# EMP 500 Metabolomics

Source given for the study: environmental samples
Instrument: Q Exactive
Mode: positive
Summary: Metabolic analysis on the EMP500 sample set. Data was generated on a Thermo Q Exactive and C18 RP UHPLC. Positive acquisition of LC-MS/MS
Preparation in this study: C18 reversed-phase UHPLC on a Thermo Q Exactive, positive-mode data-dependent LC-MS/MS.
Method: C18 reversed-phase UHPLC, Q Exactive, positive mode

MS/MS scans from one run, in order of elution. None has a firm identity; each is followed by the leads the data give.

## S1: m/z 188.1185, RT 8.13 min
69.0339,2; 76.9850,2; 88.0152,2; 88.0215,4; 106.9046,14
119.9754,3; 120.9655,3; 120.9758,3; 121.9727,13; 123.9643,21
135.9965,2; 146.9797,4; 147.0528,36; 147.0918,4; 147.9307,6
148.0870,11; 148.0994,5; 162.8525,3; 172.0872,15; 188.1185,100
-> Tentative composition C11H14N3+. A better scan would help confirm this.

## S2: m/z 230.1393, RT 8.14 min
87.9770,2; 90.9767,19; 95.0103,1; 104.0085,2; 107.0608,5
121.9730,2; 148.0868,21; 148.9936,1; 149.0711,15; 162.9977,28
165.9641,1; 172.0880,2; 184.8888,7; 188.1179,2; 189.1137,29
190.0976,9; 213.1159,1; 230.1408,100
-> Tentative composition C12H16N5+.

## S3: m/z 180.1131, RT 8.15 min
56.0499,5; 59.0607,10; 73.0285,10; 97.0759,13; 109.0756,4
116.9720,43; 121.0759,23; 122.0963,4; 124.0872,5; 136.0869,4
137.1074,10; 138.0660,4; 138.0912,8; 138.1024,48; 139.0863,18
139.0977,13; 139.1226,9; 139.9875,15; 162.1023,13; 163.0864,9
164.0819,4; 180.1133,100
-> Tentative composition C9H14N3O+. Confidence 0.75.

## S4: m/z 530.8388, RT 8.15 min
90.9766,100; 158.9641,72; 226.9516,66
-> Reads as salt cluster ion (C5H9O12Cl2Na7K+). Confidence 0.85.

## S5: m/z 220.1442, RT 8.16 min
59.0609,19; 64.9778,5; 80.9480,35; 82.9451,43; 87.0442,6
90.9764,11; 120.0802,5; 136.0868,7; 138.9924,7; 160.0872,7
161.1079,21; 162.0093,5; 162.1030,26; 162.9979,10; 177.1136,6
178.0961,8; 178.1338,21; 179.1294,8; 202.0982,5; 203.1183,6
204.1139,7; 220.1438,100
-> Tentative composition C12H18N3O+.

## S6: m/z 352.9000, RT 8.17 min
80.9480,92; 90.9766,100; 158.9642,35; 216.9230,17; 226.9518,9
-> Reads as inorganic or metal-containing ion. Confidence 0.80.

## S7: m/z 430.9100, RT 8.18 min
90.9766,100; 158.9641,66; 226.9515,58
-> Reads as inorganic or metal-containing ion. Confidence 0.80.

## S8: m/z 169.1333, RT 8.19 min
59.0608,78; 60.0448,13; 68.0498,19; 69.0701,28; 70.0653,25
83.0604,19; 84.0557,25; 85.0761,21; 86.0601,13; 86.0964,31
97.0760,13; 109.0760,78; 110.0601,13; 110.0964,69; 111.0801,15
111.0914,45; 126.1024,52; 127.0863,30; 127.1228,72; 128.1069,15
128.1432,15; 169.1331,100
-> Likely formula C9H16N2O ([M+H]+, ion C9H17N2O+). Confidence 0.82.

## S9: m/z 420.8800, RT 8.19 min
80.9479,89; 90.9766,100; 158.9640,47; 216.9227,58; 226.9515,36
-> Reads as inorganic or metal-containing ion. Confidence 0.80.

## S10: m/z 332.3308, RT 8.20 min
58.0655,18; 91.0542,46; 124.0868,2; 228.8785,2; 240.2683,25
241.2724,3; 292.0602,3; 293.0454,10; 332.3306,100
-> [M]+ of C23H42N: Benzyl-dimethyl-tetradecylammonium, CCCCCCCCCCCCCC[N+](C)(C)Cc1ccccc1, or an isomer much like it. Likely class: Benzene and substituted derivatives. A better scan would help confirm this. Confidence 0.92.
Candidates for C23H42N [M]+, with the chance of each: Benzyl-dimethyl-tetradecylammonium, CCCCCCCCCCCCCC[N+](C)(C)Cc1ccccc1 (0.92); not listed (0.08)

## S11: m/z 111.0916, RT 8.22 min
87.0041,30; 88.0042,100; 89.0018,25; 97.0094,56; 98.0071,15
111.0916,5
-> The ion is C6H11N2+. A better scan would help confirm this. Much of the strong signal is not assigned to this ion.

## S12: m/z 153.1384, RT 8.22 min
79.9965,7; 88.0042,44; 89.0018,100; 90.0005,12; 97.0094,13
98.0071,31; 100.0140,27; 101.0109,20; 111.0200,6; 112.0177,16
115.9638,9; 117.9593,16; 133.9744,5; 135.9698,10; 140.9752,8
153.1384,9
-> Tentative composition C9H17N2+. A better scan would help confirm this. Much of the strong signal is not assigned to this ion.

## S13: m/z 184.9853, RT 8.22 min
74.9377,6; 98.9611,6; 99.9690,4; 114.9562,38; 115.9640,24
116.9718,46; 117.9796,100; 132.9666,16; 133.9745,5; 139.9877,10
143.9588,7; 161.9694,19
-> Reads as inorganic or metal-containing ion. Confidence 0.80.

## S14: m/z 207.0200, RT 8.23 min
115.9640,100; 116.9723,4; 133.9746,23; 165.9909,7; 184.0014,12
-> Reads as inorganic or metal-containing ion. A better scan would help confirm this. Confidence 0.77.

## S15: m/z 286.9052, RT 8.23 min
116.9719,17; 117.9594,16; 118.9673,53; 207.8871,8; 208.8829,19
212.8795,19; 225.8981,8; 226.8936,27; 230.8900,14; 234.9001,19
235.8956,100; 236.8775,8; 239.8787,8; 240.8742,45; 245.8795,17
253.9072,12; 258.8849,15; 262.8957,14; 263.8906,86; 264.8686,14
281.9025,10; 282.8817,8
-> Reads as inorganic or metal-containing ion. Confidence 0.80.
